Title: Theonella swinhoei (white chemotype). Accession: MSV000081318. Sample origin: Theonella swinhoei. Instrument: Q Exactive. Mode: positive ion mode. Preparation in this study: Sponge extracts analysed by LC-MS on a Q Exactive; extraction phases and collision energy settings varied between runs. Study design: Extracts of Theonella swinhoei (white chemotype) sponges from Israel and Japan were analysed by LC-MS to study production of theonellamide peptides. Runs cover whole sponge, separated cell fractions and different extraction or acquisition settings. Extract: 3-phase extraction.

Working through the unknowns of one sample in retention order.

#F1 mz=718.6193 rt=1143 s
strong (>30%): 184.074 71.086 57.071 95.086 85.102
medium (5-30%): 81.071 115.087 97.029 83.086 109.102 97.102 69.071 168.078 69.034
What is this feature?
Small ions: 115.087 C5H11N2O+, 109.102 C8H13+, 97.102 C7H13+, 97.029 C5H5O2+, 95.086 C7H11+, 85.102 C6H13+, 83.086 C6H11+, 81.071 C6H9+, 71.086 C5H11+, 69.071 C5H9+, 69.034 C4H5O+, 57.071 C4H9+.

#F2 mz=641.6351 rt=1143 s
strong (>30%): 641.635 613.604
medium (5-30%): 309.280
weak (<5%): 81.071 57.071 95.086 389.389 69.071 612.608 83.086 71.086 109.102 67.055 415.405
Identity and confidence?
Small ions: 109.102 C8H13+, 95.086 C7H11+, 83.086 C6H11+, 81.071 C6H9+, 71.086 C5H11+, 69.071 C5H9+, 67.055 C5H7+, 57.071 C4H9+. Formula candidates: C43H81N2O+ (89% of fragment height).

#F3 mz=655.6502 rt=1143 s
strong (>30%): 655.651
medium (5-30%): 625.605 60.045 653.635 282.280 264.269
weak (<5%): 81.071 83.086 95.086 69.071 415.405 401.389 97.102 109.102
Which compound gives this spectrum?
Small ions: 109.102 C8H13+, 97.102 C7H13+, 95.086 C7H11+, 83.086 C6H11+, 81.071 C6H9+, 69.071 C5H9+, 60.045 C2H6NO+. Formula candidates: C44H83N2O+ (85% of fragment height).

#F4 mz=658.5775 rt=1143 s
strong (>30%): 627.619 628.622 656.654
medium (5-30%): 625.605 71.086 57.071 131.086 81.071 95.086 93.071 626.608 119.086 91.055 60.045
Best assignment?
Small ions: 131.086 C10H11+, 119.086 C9H11+, 95.086 C7H11+, 93.071 C7H9+, 91.055 C7H7+, 81.071 C6H9+, 71.086 C5H11+, 60.045 C2H6NO+.

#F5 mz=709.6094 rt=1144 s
strong (>30%): 115.087 [C5H11N2O+] 70.066 [C4H8N+] 536.540 [C35H70NO2+ (loss of C7H11NO4)]
medium (5-30%): 57.071 [C4H9+] 71.086 [C5H11+] 116.071 [C5H10NO2+] 85.102 [C6H13+] 537.545 95.086 [C7H11+] 69.071 [C5H9+] 83.086 [C6H11+] 81.071 [C6H9+] 109.102 [C8H13+] 97.102 [C7H13+]
Annotation?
Ion formula probably C42H81N2O6+. Confidence 0.65.

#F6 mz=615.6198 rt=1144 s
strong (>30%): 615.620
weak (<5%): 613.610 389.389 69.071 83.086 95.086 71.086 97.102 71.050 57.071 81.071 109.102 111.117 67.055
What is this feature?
Small ions: 111.117 C8H15+, 109.102 C8H13+, 97.102 C7H13+, 95.086 C7H11+, 83.086 C6H11+, 81.071 C6H9+, 71.086 C5H11+, 71.050 C4H7O+, 69.071 C5H9+, 67.055 C5H7+.

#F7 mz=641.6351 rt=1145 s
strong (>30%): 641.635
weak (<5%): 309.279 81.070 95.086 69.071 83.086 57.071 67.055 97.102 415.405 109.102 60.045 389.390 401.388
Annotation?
Small ions: 109.102 C8H13+, 97.102 C7H13+, 95.086 C7H11+, 83.086 C6H11+, 81.070 C6H9+, 69.071 C5H9+, 67.055 C5H7+, 60.045 C2H6NO+, 57.071 C4H9+.

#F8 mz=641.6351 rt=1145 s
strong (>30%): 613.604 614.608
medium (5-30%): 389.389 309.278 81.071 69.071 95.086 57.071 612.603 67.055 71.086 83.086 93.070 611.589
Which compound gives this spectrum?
Small ions: 95.086 C7H11+, 93.070 C7H9+, 83.086 C6H11+, 81.071 C6H9+, 71.086 C5H11+, 69.071 C5H9+, 67.055 C5H7+, 57.071 C4H9+.
